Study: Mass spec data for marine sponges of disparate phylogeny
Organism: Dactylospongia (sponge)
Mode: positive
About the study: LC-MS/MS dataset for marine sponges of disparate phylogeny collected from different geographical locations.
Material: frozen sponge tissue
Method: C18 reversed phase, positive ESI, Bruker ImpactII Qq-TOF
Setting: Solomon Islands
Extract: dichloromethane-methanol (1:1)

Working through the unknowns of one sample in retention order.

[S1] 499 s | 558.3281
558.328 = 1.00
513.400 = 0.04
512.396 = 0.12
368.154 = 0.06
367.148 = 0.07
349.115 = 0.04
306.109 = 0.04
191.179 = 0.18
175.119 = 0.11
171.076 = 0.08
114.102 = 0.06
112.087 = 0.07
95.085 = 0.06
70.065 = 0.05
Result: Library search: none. Formula: undetermined. By mass alone: 95.085 C7H11+, 70.065 C4H8N+. Possible markers: 70.065 (proline immonium).

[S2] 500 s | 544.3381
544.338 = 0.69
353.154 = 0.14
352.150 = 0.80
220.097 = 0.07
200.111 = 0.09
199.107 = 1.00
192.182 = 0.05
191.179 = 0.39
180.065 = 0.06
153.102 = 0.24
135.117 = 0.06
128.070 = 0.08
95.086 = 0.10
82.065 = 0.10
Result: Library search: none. Formula: undetermined. By mass alone: 95.086 C7H11+, 82.065 C5H8N+.

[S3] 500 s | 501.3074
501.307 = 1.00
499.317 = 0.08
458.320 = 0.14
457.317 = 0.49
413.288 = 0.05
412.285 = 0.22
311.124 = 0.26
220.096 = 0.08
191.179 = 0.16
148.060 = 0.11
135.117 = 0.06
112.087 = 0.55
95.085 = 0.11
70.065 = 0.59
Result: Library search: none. Formula: undetermined. Mass differences fit CO2 to 457.317. By mass alone: 95.085 C7H11+, 70.065 C4H8N+. Possible markers: 70.065 (proline immonium).

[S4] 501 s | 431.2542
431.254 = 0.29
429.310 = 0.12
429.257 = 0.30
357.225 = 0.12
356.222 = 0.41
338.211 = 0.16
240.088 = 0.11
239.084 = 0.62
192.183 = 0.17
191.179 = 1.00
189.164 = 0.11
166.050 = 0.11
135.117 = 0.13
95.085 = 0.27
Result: Ion C24H35N2O5+, likely [M+H]+ of C24H34N2O5; structure open. (p = 0.79).
Fragment ions: 95.085 = C7H11+; 166.050 = C8H8NO3+; 189.164 = C14H21+; 338.211 = C22H28NO2+ loss of C2H7NO3; 356.222 = C22H30NO3+ loss of C2H5NO2; 431.254 = precursor

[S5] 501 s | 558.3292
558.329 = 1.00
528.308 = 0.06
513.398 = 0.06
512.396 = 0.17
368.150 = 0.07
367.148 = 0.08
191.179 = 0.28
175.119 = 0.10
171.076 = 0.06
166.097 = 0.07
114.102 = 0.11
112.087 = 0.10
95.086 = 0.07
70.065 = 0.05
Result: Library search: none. Formula: undetermined. By mass alone: 95.086 C7H11+, 70.065 C4H8N+. Possible markers: 70.065 (proline immonium).

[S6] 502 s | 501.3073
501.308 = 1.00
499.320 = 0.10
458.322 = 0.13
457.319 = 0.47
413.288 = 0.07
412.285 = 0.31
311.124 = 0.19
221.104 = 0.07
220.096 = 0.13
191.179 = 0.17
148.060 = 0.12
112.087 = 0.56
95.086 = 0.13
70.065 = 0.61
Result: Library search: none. Formula: undetermined. Mass differences fit CO2 to 457.319. By mass alone: 95.086 C7H11+, 70.065 C4H8N+. Possible markers: 70.065 (proline immonium).

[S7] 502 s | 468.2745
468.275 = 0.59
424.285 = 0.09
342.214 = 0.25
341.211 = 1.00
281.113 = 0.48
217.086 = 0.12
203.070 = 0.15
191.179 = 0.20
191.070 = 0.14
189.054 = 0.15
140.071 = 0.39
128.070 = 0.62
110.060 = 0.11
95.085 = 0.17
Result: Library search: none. Formula: undetermined. By mass alone: 95.085 C7H11+.

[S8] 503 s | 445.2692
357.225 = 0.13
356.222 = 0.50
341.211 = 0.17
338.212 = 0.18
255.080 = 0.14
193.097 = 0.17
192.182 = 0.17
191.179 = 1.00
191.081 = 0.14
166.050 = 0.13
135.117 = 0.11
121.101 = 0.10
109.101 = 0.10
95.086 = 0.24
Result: Tentative composition C25H37N2O5+. (p = 0.58).
Fragment ions: 95.086 = C7H11+; 109.101 = C8H13+; 166.050 = C8H8NO3+; 191.081 = C10H11N2O2+; 193.097 = C10H13N2O2+; 338.212 = C22H28NO2+; 341.211 = C22H29O3+; 356.222 = C22H30NO3+ loss of C3H7NO2

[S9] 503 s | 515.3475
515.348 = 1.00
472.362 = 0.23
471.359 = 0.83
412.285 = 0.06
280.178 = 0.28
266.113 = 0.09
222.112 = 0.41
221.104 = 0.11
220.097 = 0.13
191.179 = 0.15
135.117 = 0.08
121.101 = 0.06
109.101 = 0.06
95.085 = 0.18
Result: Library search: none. Candidate ion formulas, none certain: C30H47N2O5+ (score 0.24, explains 83%). Mass differences fit CO2 to 471.359. By mass alone: 109.101 C8H13+, 95.085 C7H11+.

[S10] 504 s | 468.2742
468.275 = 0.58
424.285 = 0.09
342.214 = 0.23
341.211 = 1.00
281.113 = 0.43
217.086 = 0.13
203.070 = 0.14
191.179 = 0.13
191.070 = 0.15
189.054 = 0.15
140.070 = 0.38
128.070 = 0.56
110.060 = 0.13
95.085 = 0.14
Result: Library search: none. Candidate ion formulas, none certain: C21H43NO8P+ (score 0.11, explains 100%). By mass alone: 95.085 C7H11+.

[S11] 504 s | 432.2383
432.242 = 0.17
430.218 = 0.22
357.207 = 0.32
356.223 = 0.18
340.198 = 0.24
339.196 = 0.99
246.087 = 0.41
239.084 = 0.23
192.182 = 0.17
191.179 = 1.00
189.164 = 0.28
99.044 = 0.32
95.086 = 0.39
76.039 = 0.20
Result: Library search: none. Formula: undetermined. Mass differences fit C2H5NO2 to 357.207. By mass alone: 95.086 C7H11+, 76.039 C2H6NO2+.

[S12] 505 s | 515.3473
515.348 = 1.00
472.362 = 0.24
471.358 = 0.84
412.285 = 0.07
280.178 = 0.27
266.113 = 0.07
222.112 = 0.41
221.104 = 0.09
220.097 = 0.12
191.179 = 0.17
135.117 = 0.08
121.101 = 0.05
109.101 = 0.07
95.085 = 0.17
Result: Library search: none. Candidate ion formulas, none certain: C30H47N2O5+ (score 0.21, explains 84%). Mass differences fit CO2 to 471.358. By mass alone: 109.101 C8H13+, 95.085 C7H11+.

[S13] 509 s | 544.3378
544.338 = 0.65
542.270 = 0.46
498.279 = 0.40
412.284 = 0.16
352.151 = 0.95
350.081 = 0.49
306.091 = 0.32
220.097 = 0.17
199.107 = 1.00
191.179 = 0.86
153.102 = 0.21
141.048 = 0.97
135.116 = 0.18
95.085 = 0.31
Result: Tentative composition C30H46N3O6+. Another ion of the same compound would help confirm this. (p = 0.59).
Fragment ions: 95.085 = C7H11+; 153.102 = C8H13N2O+; 199.107 = C9H15N2O3+; 220.097 = C12H14NO3+; 352.151 = C16H22N3O6+; 412.284 = C26H38NO3+; 544.338 = precursor

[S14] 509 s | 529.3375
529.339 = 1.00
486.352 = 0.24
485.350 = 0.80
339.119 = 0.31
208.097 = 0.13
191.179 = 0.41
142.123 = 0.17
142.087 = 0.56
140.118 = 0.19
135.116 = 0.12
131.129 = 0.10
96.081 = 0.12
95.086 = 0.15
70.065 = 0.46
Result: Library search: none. Formula: undetermined. Mass differences fit CO2 to 485.350. By mass alone: 131.129 C5H15N4+, 96.081 C6H10N+, 95.086 C7H11+, 70.065 C4H8N+. Possible markers: 70.065 (proline immonium).

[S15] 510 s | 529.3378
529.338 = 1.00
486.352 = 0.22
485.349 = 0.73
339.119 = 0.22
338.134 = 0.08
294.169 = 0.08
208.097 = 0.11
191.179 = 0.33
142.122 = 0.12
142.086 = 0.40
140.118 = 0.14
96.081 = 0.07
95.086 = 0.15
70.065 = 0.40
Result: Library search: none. Formula: undetermined. Mass differences fit CO2 to 485.349. By mass alone: 96.081 C6H10N+, 95.086 C7H11+, 70.065 C4H8N+. Possible markers: 70.065 (proline immonium).

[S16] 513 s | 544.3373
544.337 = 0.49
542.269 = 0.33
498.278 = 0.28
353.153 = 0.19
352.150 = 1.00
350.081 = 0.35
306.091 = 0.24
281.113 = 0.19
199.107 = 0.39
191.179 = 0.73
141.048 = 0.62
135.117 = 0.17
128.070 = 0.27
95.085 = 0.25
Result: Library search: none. Formula: undetermined. By mass alone: 95.085 C7H11+.

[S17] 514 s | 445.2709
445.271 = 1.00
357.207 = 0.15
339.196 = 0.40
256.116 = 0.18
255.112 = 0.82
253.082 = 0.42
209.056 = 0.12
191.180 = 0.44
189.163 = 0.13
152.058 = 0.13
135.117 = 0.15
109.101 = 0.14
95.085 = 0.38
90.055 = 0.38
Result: Tentative composition C28H38NaO3+. Another ion of the same compound would help confirm this. (p = 0.80).
Fragment ions: 95.085 = C7H11+; 109.101 = C8H13+; 189.163 = C14H21+; 209.056 = C12H10NaO2+; 253.082 = C14H14NaO3+; 339.196 = C22H27O3+; 445.271 = precursor

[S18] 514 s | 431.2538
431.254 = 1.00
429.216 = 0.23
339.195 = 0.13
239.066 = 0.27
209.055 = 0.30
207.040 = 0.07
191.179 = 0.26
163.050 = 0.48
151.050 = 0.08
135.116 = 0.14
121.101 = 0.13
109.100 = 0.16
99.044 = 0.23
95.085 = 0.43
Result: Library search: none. Candidate ion formulas, none certain: C24H35N2O5+ (score 0.18, explains 94%). By mass alone: 95.085 C7H11+.

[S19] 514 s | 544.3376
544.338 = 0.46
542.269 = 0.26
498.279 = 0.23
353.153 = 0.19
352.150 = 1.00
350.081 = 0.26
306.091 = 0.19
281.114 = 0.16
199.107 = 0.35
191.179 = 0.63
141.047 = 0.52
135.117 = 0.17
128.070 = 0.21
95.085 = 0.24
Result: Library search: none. Formula: undetermined. By mass alone: 95.085 C7H11+.

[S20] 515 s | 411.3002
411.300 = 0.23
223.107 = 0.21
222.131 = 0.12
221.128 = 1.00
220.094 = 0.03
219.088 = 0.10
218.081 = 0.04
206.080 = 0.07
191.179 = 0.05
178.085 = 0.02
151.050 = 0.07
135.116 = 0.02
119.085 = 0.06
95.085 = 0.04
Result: Tentative composition C26H39N2O2+. (p = 0.51).
Fragment ions: 119.085 = C9H11+; 151.050 = C7H7N2O2+; 221.128 = C12H17N2O2+; 411.300 = precursor

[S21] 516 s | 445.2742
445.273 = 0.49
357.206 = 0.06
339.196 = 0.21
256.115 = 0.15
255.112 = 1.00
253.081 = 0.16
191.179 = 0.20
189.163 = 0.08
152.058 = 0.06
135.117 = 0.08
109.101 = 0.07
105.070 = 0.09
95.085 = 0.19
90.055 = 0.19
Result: Tentative composition C28H38NaO3+. Another ion of the same compound would help confirm this. (p = 0.64).
Fragment ions: 95.085 = C7H11+; 105.070 = C8H9+; 109.101 = C8H13+; 189.163 = C14H21+; 253.081 = C14H14NaO3+; 339.196 = C22H27O3+; 445.273 = precursor

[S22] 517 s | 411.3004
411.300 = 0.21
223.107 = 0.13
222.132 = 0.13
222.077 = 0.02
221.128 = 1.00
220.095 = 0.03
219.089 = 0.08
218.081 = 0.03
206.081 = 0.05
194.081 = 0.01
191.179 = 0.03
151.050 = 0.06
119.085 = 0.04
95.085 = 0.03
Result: Tentative composition C26H39N2O2+. (p = 0.51).
Fragment ions: 151.050 = C7H7N2O2+; 221.128 = C12H17N2O2+; 411.300 = precursor

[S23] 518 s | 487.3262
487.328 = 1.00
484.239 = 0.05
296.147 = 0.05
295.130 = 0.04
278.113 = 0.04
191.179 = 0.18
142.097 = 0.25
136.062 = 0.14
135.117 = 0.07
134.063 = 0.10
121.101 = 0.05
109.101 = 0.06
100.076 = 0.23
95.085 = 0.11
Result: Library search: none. Formula: undetermined. By mass alone: 109.101 C8H13+, 95.085 C7H11+.

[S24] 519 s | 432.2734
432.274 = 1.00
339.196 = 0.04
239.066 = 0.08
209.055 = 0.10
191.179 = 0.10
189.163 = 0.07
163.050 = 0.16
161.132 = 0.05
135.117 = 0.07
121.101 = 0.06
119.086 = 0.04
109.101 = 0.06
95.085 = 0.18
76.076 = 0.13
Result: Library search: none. Formula: undetermined. By mass alone: 161.132 C12H17+, 119.086 C9H11+, 109.101 C8H13+, 95.085 C7H11+, 76.076 C3H10NO+.

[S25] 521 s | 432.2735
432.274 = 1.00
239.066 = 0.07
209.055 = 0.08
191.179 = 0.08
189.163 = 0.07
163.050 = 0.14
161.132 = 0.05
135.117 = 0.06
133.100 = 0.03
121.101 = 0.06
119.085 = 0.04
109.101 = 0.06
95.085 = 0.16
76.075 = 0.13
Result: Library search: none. Formula: undetermined. By mass alone: 161.132 C12H17+, 119.085 C9H11+, 109.101 C8H13+, 95.085 C7H11+, 76.075 C3H10NO+.

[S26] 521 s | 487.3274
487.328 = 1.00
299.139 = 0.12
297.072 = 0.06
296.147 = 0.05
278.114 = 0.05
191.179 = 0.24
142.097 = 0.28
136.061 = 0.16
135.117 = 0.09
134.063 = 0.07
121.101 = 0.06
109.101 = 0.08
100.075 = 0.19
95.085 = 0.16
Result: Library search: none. Formula: undetermined. By mass alone: 109.101 C8H13+, 95.085 C7H11+.

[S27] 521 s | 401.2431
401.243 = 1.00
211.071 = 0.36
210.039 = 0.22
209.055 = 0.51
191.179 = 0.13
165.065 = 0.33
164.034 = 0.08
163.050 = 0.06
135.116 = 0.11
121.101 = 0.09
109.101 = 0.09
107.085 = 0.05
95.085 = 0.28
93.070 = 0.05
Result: Ion C23H33N2O4+, likely [M+H]+ of C23H32N2O4; structure open. (p = 0.77).
Fragment ions: 93.070 = C7H9+; 95.085 = C7H11+; 107.085 = C8H11+; 109.101 = C8H13+; 163.050 = C8H7N2O2+; 164.034 = C8H6NO3+; 165.065 = C8H9N2O2+; 209.055 = C9H9N2O4+; 211.071 = C9H11N2O4+; 401.243 = precursor

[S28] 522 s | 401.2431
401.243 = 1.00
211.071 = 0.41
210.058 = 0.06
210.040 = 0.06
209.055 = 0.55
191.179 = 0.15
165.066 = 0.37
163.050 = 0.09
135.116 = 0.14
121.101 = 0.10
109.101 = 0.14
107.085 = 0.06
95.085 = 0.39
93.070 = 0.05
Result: Ion C23H33N2O4+, likely [M+H]+ of C23H32N2O4; structure open. (p = 0.77).
Fragment ions: 93.070 = C7H9+; 95.085 = C7H11+; 107.085 = C8H11+; 109.101 = C8H13+; 163.050 = C8H7N2O2+; 165.066 = C8H9N2O2+; 209.055 = C9H9N2O4+; 211.071 = C9H11N2O4+; 401.243 = precursor

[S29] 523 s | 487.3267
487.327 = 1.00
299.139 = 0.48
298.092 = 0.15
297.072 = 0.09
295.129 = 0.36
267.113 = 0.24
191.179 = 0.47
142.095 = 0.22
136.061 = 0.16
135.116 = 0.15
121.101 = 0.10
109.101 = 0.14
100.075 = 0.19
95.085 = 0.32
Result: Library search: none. Formula: undetermined. By mass alone: 109.101 C8H13+, 95.085 C7H11+.
